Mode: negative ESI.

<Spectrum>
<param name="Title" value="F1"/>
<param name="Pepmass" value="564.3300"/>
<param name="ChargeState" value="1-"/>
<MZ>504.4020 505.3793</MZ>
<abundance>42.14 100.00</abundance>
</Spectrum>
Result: The ion is C27H51NO9P-. A better scan would help confirm this. Much of the strong signal is not assigned to this ion. RT 85.2 min. CE 35.

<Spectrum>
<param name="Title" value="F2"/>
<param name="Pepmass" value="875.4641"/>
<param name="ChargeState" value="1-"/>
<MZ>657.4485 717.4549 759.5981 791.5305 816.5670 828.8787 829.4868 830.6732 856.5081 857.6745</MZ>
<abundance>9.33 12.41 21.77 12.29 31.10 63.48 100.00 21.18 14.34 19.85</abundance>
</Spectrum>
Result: The ion is C43H71O18-. A better scan would help confirm this. Much of the strong signal is not assigned to this ion. RT 85.1 min. CE 35.

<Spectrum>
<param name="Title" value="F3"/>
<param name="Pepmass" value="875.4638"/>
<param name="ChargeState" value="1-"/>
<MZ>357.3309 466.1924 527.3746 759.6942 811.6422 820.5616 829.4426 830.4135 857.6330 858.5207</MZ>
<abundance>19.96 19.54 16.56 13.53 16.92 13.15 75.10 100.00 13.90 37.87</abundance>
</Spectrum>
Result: The ion is C43H71O18-. A better scan would help confirm this. Much of the strong signal is not assigned to this ion. RT 85.2 min. CE 35.

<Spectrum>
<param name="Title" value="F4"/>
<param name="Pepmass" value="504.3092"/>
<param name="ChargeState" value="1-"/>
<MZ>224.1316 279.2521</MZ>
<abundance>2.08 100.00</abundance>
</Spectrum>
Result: The ion is C25H47NO7P-. A better scan would help confirm this. RT 84.9 min. CE 35.

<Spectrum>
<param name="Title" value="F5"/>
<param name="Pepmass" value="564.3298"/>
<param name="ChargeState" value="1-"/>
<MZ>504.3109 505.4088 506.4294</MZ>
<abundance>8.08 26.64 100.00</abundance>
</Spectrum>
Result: The ion is C27H51NO9P-. A better scan would help confirm this. Much of the strong signal is not assigned to this ion. RT 85.1 min. CE 35.

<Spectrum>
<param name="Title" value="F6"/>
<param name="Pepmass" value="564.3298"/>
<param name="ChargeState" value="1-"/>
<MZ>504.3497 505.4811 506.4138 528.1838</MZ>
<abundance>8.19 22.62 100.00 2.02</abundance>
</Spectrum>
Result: The ion is C27H51NO9P-. A better scan would help confirm this. Much of the strong signal is not assigned to this ion. RT 85.1 min. CE 35.

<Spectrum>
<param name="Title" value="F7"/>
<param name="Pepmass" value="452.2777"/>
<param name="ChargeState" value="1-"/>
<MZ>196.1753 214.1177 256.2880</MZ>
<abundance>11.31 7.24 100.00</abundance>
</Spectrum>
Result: Best ion formula, uncertain: C21H43NO7P-. A better scan would help confirm this. RT 84.5 min. CE 35.

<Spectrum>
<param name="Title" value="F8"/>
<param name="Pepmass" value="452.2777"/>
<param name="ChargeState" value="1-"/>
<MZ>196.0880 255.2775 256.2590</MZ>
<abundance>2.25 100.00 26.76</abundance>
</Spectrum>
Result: Best ion formula, uncertain: C21H43NO7P-. A better scan would help confirm this. RT 84.5 min. CE 35.

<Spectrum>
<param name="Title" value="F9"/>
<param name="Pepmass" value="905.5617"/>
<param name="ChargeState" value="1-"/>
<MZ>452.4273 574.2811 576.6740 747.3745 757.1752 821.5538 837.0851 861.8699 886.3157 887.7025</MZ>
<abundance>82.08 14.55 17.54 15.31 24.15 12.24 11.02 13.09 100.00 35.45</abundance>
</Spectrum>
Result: Best ion formula, uncertain: C42H87N2O14P2-. Another ion of the same compound would help confirm this. Much of the strong signal is not assigned to this ion. RT 84.4 min. CE 35.

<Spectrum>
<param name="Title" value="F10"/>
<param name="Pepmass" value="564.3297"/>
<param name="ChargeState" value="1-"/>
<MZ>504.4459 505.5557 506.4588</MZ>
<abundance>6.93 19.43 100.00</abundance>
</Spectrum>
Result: Best ion formula, uncertain: C27H51NO9P-. Another ion of the same compound would help confirm this. Much of the strong signal is not assigned to this ion. RT 84.8 min. CE 35.

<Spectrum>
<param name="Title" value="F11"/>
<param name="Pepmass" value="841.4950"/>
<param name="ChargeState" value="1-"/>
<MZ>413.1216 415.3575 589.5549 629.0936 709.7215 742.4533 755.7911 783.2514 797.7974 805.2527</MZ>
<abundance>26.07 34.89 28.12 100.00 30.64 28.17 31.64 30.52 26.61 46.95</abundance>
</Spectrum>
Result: Best ion formula, uncertain: C44H73O15-. Much of the strong signal is not assigned to this ion. RT 85.1 min. CE 35.

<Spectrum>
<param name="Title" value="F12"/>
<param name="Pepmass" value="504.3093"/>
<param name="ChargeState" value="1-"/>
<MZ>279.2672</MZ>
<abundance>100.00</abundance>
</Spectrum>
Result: The ion is C25H47NO7P-. A better scan would help confirm this. RT 85.0 min. CE 35.

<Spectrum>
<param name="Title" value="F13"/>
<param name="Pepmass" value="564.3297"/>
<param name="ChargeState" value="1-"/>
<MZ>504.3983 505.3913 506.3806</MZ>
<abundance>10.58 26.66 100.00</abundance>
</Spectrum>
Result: The ion is C27H51NO9P-. A better scan would help confirm this. Much of the strong signal is not assigned to this ion. RT 84.6 min. CE 35.

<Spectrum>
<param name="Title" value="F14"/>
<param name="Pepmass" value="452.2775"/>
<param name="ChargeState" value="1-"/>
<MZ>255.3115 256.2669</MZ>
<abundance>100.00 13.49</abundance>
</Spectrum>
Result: Best ion formula, uncertain: C21H43NO7P-. A better scan would help confirm this. Much of the strong signal is not assigned to this ion. RT 84.3 min. CE 35.

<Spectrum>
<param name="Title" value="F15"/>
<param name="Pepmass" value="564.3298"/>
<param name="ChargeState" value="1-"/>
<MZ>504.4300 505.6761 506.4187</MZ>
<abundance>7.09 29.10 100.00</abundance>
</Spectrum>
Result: Best ion formula, uncertain: C27H51NO9P-. Another ion of the same compound would help confirm this. Much of the strong signal is not assigned to this ion. RT 85.0 min. CE 35.

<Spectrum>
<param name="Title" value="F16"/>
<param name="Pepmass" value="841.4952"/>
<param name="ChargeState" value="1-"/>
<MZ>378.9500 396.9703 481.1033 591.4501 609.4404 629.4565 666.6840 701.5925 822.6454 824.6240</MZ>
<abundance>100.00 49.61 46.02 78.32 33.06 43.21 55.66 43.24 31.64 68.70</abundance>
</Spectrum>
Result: Best ion formula, uncertain: C44H73O15-. Much of the strong signal is not assigned to this ion. RT 84.9 min. CE 35.

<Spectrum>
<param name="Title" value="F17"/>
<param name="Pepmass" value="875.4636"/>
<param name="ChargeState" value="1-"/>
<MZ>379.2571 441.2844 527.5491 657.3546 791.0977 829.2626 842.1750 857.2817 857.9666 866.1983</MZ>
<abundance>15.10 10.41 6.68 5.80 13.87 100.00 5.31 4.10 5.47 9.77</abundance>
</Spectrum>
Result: The ion is C43H71O18-. A better scan would help confirm this. Much of the strong signal is not assigned to this ion. RT 85.2 min. CE 35.

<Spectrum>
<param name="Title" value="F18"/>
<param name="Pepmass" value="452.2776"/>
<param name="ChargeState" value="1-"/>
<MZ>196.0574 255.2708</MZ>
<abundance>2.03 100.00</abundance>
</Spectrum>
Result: Best ion formula, uncertain: C21H43NO7P-. A better scan would help confirm this. RT 84.4 min. CE 35.

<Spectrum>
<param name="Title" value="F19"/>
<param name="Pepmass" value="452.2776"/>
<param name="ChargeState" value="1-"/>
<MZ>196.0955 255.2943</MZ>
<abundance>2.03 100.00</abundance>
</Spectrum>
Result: Tentatively the lipid LPE 16:0 (C21H44NO7P, [M-H]-). A better scan would help confirm this. Estimated probability 0.67. RT 84.3 min. CE 35.

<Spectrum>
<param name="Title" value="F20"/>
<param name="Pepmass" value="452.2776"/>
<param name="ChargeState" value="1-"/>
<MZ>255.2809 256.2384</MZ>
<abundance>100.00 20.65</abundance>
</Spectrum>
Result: Best ion formula, uncertain: C21H43NO7P-. A better scan would help confirm this. RT 84.4 min. CE 35.

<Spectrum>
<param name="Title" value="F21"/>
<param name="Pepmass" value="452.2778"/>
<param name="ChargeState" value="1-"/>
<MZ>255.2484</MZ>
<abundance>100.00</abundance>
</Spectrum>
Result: Best ion formula, uncertain: C21H43NO7P-. A better scan would help confirm this. RT 84.5 min. CE 35.

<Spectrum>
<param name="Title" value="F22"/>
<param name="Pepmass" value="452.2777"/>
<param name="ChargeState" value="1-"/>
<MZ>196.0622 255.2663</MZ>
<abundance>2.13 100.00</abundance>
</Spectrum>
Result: Best ion formula, uncertain: C21H43NO7P-. A better scan would help confirm this. RT 84.4 min. CE 35.

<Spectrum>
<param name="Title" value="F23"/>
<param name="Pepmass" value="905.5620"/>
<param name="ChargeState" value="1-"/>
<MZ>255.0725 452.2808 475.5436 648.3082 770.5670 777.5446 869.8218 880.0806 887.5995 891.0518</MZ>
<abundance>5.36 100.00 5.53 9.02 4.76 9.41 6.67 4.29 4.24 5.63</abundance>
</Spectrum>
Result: Tentatively the lipid LPE 16:0 (C21H44NO7P, [2M-H]-). Another ion of the same compound would help confirm this. Estimated probability 0.52. RT 84.3 min. CE 35.

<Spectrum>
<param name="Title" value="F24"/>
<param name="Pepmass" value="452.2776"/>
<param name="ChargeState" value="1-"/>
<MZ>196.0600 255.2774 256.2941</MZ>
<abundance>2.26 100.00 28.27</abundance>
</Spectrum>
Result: Best ion formula, uncertain: C21H43NO7P-. A better scan would help confirm this. RT 84.3 min. CE 35.

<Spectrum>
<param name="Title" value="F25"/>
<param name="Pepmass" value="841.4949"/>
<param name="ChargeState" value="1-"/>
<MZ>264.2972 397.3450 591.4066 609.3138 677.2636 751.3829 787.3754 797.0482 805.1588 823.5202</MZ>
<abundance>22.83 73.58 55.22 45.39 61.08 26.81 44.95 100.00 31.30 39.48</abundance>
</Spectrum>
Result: Best ion formula, uncertain: C44H73O15-. Much of the strong signal is not assigned to this ion. RT 85.0 min. CE 35.

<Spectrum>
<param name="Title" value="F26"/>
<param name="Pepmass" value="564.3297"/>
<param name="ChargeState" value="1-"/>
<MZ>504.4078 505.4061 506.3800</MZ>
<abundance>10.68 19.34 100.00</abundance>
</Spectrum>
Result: The ion is C27H51NO9P-. A better scan would help confirm this. Much of the strong signal is not assigned to this ion. RT 84.6 min. CE 35.

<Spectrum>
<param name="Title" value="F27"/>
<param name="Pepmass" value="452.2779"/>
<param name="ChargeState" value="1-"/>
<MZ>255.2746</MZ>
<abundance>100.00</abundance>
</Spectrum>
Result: Best ion formula, uncertain: C21H43NO7P-. A better scan would help confirm this. RT 84.6 min. CE 35.

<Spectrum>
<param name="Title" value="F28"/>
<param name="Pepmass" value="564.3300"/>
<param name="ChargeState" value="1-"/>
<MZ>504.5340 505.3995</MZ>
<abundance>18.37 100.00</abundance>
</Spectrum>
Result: The ion is C27H51NO9P-. A better scan would help confirm this. Much of the strong signal is not assigned to this ion. RT 85.2 min. CE 35.

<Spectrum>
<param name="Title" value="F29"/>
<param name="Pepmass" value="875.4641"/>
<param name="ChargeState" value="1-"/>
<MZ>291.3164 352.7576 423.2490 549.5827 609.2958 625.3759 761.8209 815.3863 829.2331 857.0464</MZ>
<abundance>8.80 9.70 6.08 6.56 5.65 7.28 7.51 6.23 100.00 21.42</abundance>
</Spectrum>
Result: The ion is C43H71O18-. A better scan would help confirm this. Much of the strong signal is not assigned to this ion. RT 85.1 min. CE 35.

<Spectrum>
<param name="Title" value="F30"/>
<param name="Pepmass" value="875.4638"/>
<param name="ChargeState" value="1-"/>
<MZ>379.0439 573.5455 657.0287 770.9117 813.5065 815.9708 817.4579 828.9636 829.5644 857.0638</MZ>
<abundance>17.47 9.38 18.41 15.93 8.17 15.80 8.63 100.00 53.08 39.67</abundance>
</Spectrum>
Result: The ion is C43H71O18-. A better scan would help confirm this. Much of the strong signal is not assigned to this ion. RT 85.2 min. CE 35.

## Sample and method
Listed for the study as a whole: Petroselinum crispum, blank sample
Acquired on: LTQ-FT (Thermo Fisher Scientific)
Run details: cultivar: Paramount; organism: Petroselinum crispum; tissue: shoot; treatment: cultivation shelf grown
Data set: LC-MS analysis of parsley
Repository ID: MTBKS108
